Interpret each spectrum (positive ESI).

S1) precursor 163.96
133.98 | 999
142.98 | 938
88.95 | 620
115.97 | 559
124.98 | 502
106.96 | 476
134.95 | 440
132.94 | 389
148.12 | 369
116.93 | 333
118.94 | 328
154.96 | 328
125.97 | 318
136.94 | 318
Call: Reads as inorganic or metal-containing ion. Confidence 0.65. RT 4.9 min.

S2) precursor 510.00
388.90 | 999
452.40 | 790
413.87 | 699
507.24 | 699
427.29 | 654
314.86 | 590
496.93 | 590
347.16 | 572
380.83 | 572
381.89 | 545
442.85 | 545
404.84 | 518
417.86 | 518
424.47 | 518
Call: Reads as inorganic or metal-containing ion. Confidence 0.65. RT 4.9 min.

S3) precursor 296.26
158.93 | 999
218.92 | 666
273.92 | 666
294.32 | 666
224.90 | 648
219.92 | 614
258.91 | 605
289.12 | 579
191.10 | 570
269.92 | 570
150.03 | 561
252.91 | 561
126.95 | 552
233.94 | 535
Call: Tentative composition C16H35NNaO2+. Another ion of the same compound would help confirm this. RT 5.1 min.

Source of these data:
Sample origin: Homo sapiens
Instrument: maXis
Preparation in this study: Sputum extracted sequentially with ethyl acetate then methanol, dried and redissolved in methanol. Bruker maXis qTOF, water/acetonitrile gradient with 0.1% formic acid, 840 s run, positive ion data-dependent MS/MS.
Run details: method: Bruker maXis qTOF, positive mode, LC-MS/MS; material: sputum; extract: ethyl acetate then methanol; clinical group: cystic fibrosis
Study: CF Sputum Samples Exacerbation Longitudinal
